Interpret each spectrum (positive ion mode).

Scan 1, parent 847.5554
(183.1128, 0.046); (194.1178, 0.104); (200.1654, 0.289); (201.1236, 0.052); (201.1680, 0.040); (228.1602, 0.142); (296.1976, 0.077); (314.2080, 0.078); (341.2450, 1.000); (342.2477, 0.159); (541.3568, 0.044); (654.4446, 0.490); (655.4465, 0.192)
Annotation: Ion C44H75N6O10+, likely [M+H]+ of C44H74N6O10; structure open. Class: Carboxylic acids and derivatives. Elutes at 5.4 min.
Assigned peaks: 183.1128 C9H15N2O2+; 194.1178 C11H16NO2+; 200.1654 C11H22NO2+; 201.1236 C9H17N2O3+; 228.1602 C12H22NO3+; 296.1976 C15H26N3O3+; 314.2080 C15H28N3O4+

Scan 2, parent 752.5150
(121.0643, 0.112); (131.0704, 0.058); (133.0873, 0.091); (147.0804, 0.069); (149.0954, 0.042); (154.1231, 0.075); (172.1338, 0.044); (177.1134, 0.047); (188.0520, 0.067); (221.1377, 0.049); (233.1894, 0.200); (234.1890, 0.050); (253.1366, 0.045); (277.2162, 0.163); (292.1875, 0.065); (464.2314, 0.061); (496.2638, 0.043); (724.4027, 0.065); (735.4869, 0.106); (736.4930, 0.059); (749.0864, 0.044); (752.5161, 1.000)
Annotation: Best ion formula, uncertain: C38H74NO13+. Elutes at 5.4 min.
Assigned peaks: 121.0643 C8H9O+; 131.0704 C6H11O3+; 147.0804 C10H11O+; 149.0954 C10H13O+; 154.1231 C9H16NO+; 172.1338 C9H18NO2+; 221.1377 C10H21O5+; 233.1894 C16H25O+; 277.2162 C18H29O2+; 464.2314 C17H38NO13+; 735.4869 C38H71O13+ (NH3 lost); 752.5161 C38H74NO13+ (precursor)

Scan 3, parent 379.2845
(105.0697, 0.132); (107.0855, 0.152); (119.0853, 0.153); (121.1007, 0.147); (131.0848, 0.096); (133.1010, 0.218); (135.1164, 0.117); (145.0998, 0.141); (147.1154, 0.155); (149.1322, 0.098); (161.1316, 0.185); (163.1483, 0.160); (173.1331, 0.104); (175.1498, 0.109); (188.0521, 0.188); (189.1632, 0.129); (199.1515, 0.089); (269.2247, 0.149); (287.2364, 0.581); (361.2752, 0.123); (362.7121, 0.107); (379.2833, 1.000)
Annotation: Likely the lipid MG 20:4 (C23H38O4, [M+H]+). Elutes at 5.3 min.
Assigned peaks: 105.0697 C8H9+; 107.0855 C8H11+; 119.0853 C9H11+; 121.1007 C9H13+; 131.0848 C10H11+; 133.1010 C10H13+; 135.1164 C10H15+; 149.1322 C11H17+; 161.1316 C12H17+; 163.1483 C12H19+; 173.1331 C13H17+; 189.1632 C14H21+; 269.2247 C20H29+; 287.2364 C20H31O+ (C3H8O3 lost); 361.2752 C23H37O3+ (H2O lost); 379.2833 C23H39O4+ (precursor)

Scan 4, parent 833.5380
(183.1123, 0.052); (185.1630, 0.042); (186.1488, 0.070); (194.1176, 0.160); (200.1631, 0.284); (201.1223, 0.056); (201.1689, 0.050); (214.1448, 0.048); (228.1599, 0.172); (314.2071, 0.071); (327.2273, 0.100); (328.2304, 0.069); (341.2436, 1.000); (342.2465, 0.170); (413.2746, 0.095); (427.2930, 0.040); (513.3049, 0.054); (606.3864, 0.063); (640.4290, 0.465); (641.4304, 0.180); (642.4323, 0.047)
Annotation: Best ion formula, uncertain: C43H73N6O10+. This scan alone may not settle the call. Elutes at 5.1 min.
Assigned peaks: 183.1123 C9H15N2O2+; 186.1488 C10H20NO2+; 194.1176 C11H16NO2+; 201.1223 C9H17N2O3+; 214.1448 C11H20NO3+; 228.1599 C12H22NO3+; 314.2071 C15H28N3O4+; 606.3864 C31H52N5O7+

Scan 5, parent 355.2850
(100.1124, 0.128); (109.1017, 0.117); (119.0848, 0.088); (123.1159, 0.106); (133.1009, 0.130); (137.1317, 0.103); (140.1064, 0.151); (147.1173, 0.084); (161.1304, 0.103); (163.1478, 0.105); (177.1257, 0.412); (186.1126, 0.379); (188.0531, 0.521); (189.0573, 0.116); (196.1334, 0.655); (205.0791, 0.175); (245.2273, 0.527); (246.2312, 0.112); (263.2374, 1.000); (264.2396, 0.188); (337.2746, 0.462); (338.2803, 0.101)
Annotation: Tentatively the lipid MG 18:2 (C21H38O4, [M+H]+). Elutes at 5.6 min.

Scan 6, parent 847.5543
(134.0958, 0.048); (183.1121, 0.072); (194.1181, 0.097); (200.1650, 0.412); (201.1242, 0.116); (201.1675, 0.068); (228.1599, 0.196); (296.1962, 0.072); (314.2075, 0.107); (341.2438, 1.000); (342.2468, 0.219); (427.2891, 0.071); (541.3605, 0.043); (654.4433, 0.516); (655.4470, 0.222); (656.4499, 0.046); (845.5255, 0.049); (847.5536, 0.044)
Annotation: Ion C44H75N6O10+, likely [M+H]+ of C44H74N6O10; structure open. Class: Carboxylic acids and derivatives. Elutes at 5.3 min.
Assigned peaks: 134.0958 C9H12N+; 183.1121 C9H15N2O2+; 194.1181 C11H16NO2+; 200.1650 C11H22NO2+; 201.1242 C9H17N2O3+; 228.1599 C12H22NO3+; 296.1962 C15H26N3O3+; 314.2075 C15H28N3O4+; 847.5536 C44H75N6O10+ (precursor)

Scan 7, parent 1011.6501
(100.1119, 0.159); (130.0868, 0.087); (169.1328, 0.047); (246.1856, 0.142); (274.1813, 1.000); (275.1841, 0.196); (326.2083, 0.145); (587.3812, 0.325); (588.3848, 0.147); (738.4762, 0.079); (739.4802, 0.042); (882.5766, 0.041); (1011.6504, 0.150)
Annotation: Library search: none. No formula scored well. Small ions: 130.0868 C6H12NO2+, 100.1119 C6H14N+. Elutes at 5.6 min.

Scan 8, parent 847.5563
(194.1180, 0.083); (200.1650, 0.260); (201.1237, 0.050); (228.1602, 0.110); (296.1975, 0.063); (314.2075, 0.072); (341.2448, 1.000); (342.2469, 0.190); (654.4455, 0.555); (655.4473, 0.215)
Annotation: Ion C44H75N6O10+, likely [M+H]+ of C44H74N6O10; structure open. Elutes at 5.4 min.
Assigned peaks: 194.1180 C11H16NO2+; 200.1650 C11H22NO2+; 201.1237 C9H17N2O3+; 228.1602 C12H22NO3+; 296.1975 C15H26N3O3+; 314.2075 C15H28N3O4+

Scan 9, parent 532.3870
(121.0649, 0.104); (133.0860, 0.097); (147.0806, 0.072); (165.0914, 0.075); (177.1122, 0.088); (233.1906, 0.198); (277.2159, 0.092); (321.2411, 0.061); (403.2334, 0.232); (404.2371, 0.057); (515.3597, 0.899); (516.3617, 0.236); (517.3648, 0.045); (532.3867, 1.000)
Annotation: [M+NH4]+ of C28H50O8, probably CC(C)(C)CC(C)(C)c1ccc(OCCOCCOCCOCCOCCOCCOCCO)cc1. Class: Benzene and substituted derivatives. Elutes at 5.5 min.
Ranked candidates for C28H50O8 [M+NH4]+: CC(C)(C)CC(C)(C)c1ccc(OCCOCCOCCOCCOCCOCCOCCO)cc1 (0.76); CCCCCC(C)(C)c1ccc(OCCOCCOCCOCCOCCOCCOCCO)cc1 (0.04); other (0.20)
Assigned peaks: 121.0649 C8H9O+; 147.0806 C10H11O+; 165.0914 C10H13O2+; 233.1906 C16H25O+ from *CCOc1ccc(C(C)(C)CC(C)(C)C)cc1; 277.2159 C18H29O2+ from *CCOCCOc1ccc(C(C)(C)CC(C)(C)C)cc1; 403.2334 C20H35O8+ from *c1ccc(OCCOCCOCCOCCOCCOCCOCCO)cc1; 515.3597 C28H51O8+ (NH3 lost); 532.3867 C28H54NO8+ (precursor)

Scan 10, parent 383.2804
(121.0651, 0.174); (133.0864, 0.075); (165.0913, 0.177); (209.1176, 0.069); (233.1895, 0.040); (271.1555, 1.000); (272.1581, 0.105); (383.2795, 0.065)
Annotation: Tentatively Triton X-45(n=4), CC(C)(C)CC(C)(C)c1ccc(OCCOCCOCCOCCO)cc1 (C22H38O5, [M+H]+). Class: Benzene and substituted derivatives. Elutes at 5.6 min.
Ranked candidates for C22H38O5 [M+H]+: Triton X-45(n=4), CC(C)(C)CC(C)(C)c1ccc(OCCOCCOCCOCCO)cc1 (0.70); CCCCCC(C)(C)c1ccc(OCCOCCOCCOCCO)cc1 (0.04); other (0.26)
Assigned peaks: 121.0651 C8H9O+; 165.0913 C10H13O2+; 209.1176 C12H17O3+; 233.1895 C16H25O+; 271.1555 C14H23O5+; 383.2795 C22H39O5+ (precursor)

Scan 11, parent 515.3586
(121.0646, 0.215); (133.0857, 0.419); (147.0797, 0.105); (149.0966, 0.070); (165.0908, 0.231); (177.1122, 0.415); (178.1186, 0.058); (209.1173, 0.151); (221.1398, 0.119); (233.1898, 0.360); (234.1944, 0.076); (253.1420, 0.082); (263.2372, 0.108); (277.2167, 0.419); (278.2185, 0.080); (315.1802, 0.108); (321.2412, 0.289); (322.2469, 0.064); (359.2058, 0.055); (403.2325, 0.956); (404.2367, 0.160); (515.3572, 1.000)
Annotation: Tentatively CC(C)(C)CC(C)(C)c1ccc(OCCOCCOCCOCCOCCOCCOCCO)cc1 (C28H50O8, [M+H]+). Elutes at 5.5 min.
Ranked candidates for C28H50O8 [M+H]+: CC(C)(C)CC(C)(C)c1ccc(OCCOCCOCCOCCOCCOCCOCCO)cc1 (0.63); other (0.37)
Assigned peaks: 121.0646 C8H9O+; 147.0797 C10H11O+; 149.0966 C10H13O+; 165.0908 C10H13O2+; 209.1173 C12H17O3+; 233.1898 C16H25O+; 253.1420 C14H21O4+; 263.2372 C18H31O+; 277.2167 C18H29O2+; 315.1802 C16H27O6+; 321.2412 C20H33O3+; 359.2058 C18H31O7+; 403.2325 C20H35O8+; 515.3572 C28H51O8+ (precursor)

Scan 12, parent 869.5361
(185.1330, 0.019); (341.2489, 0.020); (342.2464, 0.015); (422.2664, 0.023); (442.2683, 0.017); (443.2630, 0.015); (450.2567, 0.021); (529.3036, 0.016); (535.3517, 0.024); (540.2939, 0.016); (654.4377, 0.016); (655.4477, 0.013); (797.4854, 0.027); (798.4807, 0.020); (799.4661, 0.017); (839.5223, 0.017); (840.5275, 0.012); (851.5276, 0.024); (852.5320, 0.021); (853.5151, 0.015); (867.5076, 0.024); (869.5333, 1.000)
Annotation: Ion C44H74N6NaO10+, likely [M+Na]+ of C44H74N6O10; structure open. Class: Carboxylic acids and derivatives. Another ion of the same compound would help confirm this. Elutes at 5.2 min.
Assigned peaks: 185.1330 C14H17+; 342.2464 C14H33N5NaO3+; 799.4661 C40H66N5NaO10+•; 839.5223 C43H72N6NaO9+ (CH2O lost); 840.5275 C43H73N6NaO9+•; 851.5276 C44H72N6NaO9+ (H2O lost); 852.5320 C44H73N6NaO9+•; 853.5151 C44H72N5NaO10+•; 869.5333 C44H74N6NaO10+ (precursor)

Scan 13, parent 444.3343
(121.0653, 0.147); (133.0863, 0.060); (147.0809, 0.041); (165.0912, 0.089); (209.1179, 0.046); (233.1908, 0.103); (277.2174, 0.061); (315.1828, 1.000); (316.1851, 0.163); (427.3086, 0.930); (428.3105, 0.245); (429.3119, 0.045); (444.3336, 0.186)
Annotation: Best ion formula, uncertain: C24H46NO6+. This scan alone may not settle the call. Elutes at 5.5 min.

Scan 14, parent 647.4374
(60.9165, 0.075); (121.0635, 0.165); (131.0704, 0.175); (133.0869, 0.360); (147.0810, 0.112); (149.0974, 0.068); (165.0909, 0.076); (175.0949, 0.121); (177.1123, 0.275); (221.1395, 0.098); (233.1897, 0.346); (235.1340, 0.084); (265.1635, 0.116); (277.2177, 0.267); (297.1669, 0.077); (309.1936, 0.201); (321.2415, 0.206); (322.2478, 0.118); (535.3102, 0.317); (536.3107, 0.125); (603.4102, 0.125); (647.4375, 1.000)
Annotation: Tentatively Oxtoxynol-10, CC(C)(C)CC(C)(C)c1ccc(OCCOCCOCCOCCOCCOCCOCCOCCOCCOCCO)cc1 or a related isomer (C34H62O11, [M+H]+). Elutes at 5.4 min.
Ranked candidates for C34H62O11 [M+H]+: Oxtoxynol-10, CC(C)(C)CC(C)(C)c1ccc(OCCOCCOCCOCCOCCOCCOCCOCCOCCOCCO)cc1 (0.36); CCCCCC(C)(C)c1ccc(OCCOCCOCCOCCOCCOCCOCCOCCOCCOCCO)cc1 (0.06); CCCCCCCCc1ccc(OCCOCCOCCOCCOCCOCCOCCOCCOCCOCCO)cc1 (0.03); other (0.55)
Assigned peaks: 131.0704 C6H11O3+; 133.0869 C6H13O3+; 147.0810 C10H11O+; 165.0909 C10H13O2+; 177.1123 C8H17O4+; 221.1395 C10H21O5+; 233.1897 C16H25O+; 235.1340 C14H19O3+; 265.1635 C12H25O6+; 277.2177 C18H29O2+; 321.2415 C20H33O3+; 322.2478 C20H34O3+•; 535.3102 C26H47O11+; 603.4102 C32H59O10+ (C2H4O lost); 647.4375 C34H63O11+ (precursor)

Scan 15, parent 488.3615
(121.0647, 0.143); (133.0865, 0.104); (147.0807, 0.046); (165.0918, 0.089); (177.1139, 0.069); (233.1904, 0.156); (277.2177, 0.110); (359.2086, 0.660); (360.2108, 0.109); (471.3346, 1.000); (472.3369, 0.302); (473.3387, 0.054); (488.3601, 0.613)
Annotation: [M+NH4]+ of C26H46O7, probably CC(C)(C)CC(C)(C)c1ccc(OCCOCCOCCOCCOCCOCCO)cc1. Class: Benzene and substituted derivatives. Elutes at 5.5 min.
Ranked candidates for C26H46O7 [M+NH4]+: CC(C)(C)CC(C)(C)c1ccc(OCCOCCOCCOCCOCCOCCO)cc1 (0.76); other (0.24)
Assigned peaks: 121.0647 C8H9O+; 147.0807 C10H11O+; 165.0918 C10H13O2+; 233.1904 C16H25O+ from *CCOc1ccc(C(C)(C)CC(C)(C)C)cc1; 359.2086 C18H31O7+ from *c1ccc(OCCOCCOCCOCCOCCOCCO)cc1; 471.3346 C26H47O7+ (NH3 lost); 488.3601 C26H50NO7+ (precursor)

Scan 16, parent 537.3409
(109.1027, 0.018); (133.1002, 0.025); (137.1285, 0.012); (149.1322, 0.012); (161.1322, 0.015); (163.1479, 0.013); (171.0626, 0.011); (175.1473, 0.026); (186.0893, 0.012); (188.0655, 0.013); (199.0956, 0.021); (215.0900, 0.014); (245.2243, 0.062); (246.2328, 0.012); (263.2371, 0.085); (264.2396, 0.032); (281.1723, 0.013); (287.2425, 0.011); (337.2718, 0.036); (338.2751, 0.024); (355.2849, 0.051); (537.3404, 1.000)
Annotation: Tentatively CC(C)(C)CC(C)(C)c1ccc(OCCOCCOCCOCCOCCOCCOCCO)cc1 (C28H50O8, [M+Na]+). This scan alone may not settle the call. Elutes at 5.6 min.
Ranked candidates for C28H50O8 [M+Na]+: CC(C)(C)CC(C)(C)c1ccc(OCCOCCOCCOCCOCCOCCOCCO)cc1 (0.59); other (0.41)
Assigned peaks: 133.1002 C10H13+; 149.1322 C11H17+; 161.1322 C12H17+; 163.1479 C12H19+; 171.0626 C6H12NaO4+; 175.1473 C13H19+; 199.0956 C10H15O4+; 263.2371 C18H31O+; 281.1723 C14H26NaO4+; 355.2849 C21H39O4+; 537.3404 C28H50NaO8+ (precursor)

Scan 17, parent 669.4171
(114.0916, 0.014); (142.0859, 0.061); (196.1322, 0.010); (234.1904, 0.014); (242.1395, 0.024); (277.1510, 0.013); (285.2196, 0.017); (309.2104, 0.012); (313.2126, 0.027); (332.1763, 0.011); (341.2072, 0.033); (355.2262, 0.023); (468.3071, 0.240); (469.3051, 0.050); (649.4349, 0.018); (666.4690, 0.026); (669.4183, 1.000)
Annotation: Tentatively Oxtoxynol-10, CC(C)(C)CC(C)(C)c1ccc(OCCOCCOCCOCCOCCOCCOCCOCCOCCOCCO)cc1 (C34H62O11, [M+Na]+). Class: Benzene and substituted derivatives. Another ion of the same compound would help confirm this. Elutes at 5.4 min.
Assigned peaks: 313.2126 C19H30NaO2+; 669.4183 C34H62NaO11+ (precursor)

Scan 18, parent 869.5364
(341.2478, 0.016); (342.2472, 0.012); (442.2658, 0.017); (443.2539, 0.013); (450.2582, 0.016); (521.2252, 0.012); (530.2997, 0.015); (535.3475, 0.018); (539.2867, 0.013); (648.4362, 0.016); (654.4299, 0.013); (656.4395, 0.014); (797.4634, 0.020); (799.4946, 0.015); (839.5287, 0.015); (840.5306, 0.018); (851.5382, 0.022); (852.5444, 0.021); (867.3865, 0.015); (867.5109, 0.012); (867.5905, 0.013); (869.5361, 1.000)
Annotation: Ion C44H74N6NaO10+, likely [M+Na]+ of C44H74N6O10; structure open. Another ion of the same compound would help confirm this. Elutes at 5.2 min.
Assigned peaks: 341.2478 C23H33O2+; 342.2472 C14H33N5NaO3+; 797.4634 C41H66N4NaO10+ (C3H8N2 lost); 839.5287 C43H72N6NaO9+ (CH2O lost); 840.5306 C43H73N6NaO9+•; 869.5361 C44H74N6NaO10+ (precursor)

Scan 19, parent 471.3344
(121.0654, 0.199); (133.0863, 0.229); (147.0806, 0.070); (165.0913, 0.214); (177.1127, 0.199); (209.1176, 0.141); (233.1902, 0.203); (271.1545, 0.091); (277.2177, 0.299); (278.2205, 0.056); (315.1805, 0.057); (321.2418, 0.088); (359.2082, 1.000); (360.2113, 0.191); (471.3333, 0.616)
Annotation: Tentatively CC(C)(C)CC(C)(C)c1ccc(OCCOCCOCCOCCOCCOCCO)cc1 (C26H46O7, [M+H]+). Class: Benzene and substituted derivatives. Elutes at 5.5 min.
Ranked candidates for C26H46O7 [M+H]+: CC(C)(C)CC(C)(C)c1ccc(OCCOCCOCCOCCOCCOCCO)cc1 (0.60); other (0.40)
Assigned peaks: 121.0654 C8H9O+; 147.0806 C10H11O+; 165.0913 C10H13O2+; 209.1176 C12H17O3+; 233.1902 C16H25O+; 271.1545 C14H23O5+; 277.2177 C18H29O2+; 315.1805 C16H27O6+; 321.2418 C20H33O3+; 359.2082 C18H31O7+; 471.3333 C26H47O7+ (precursor)

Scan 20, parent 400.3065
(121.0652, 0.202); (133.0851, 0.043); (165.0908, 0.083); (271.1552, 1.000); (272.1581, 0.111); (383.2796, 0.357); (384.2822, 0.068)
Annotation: Tentatively Triton X-45(n=4), CC(C)(C)CC(C)(C)c1ccc(OCCOCCOCCOCCO)cc1 (C22H38O5, [M+NH4]+). Class: Benzene and substituted derivatives. Elutes at 5.6 min.
Ranked candidates for C22H38O5 [M+NH4]+: Triton X-45(n=4), CC(C)(C)CC(C)(C)c1ccc(OCCOCCOCCOCCO)cc1 (0.68); CCCCCC(C)(C)c1ccc(OCCOCCOCCOCCO)cc1 (0.03); other (0.29)
Assigned peaks: 121.0652 C8H9O+; 165.0908 C10H13O2+; 271.1552 C14H23O5+; 383.2796 C22H39O5+ (NH3 lost)

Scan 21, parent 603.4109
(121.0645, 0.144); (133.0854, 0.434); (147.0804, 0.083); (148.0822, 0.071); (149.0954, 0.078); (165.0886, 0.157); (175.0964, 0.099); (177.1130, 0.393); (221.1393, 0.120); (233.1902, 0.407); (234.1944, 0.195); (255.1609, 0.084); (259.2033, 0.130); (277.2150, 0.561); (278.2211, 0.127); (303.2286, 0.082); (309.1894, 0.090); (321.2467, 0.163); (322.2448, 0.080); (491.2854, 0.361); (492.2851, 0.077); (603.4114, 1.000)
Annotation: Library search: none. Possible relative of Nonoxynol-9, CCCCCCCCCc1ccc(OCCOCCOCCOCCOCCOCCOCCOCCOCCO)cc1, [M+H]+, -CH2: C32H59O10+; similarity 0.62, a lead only. No formula scored well. Elutes at 5.4 min.

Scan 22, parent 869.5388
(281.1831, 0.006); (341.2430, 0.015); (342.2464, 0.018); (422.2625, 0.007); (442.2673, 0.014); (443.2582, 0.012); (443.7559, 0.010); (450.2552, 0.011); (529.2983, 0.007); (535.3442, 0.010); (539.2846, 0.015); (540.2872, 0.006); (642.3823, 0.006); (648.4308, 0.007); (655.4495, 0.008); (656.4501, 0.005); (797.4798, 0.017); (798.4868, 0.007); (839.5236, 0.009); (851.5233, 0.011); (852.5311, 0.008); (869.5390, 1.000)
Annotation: Ion C44H74N6NaO10+, likely [M+Na]+ of C44H74N6O10; structure open. Class: Carboxylic acids and derivatives. Another ion of the same compound would help confirm this. Elutes at 5.4 min.
Assigned peaks: 342.2464 C14H33N5NaO3+; 839.5236 C43H72N6NaO9+ (CH2O lost); 851.5233 C44H72N6NaO9+ (H2O lost); 852.5311 C44H73N6NaO9+•; 869.5390 C44H74N6NaO10+ (precursor)

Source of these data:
Organism: Cyanobacteria
Acquired on: maXis
Study: Cyanobacteria Plate 32 33 34
Keywords: cyanobacterial extracts
